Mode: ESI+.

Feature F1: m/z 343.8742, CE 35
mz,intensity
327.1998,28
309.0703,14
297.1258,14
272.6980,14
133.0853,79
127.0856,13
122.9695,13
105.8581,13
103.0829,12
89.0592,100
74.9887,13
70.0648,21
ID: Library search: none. Formula: undetermined. The spectrum may be mixed. Elutes at 644 s.

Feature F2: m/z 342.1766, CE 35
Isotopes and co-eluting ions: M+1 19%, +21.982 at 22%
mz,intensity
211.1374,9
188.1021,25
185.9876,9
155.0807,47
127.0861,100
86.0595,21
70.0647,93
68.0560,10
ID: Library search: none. Formula: undetermined. Elutes at 645 s.

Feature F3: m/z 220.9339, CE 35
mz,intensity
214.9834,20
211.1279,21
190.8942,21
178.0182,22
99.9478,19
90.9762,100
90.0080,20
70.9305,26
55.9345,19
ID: Likely inorganic or metal-containing ion. (p = 0.65). Elutes at 645 s.

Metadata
Species: Homo sapiens
MS platform: Obitrap ID-X Tribrid
Material: tibial bone
Method: HILIC, positive ESI, metabolomics
Time: 2-10 days (fresh, pre-placement)
Clinical group: deceased body donor
Decomposition stage: Fresh
Dataset: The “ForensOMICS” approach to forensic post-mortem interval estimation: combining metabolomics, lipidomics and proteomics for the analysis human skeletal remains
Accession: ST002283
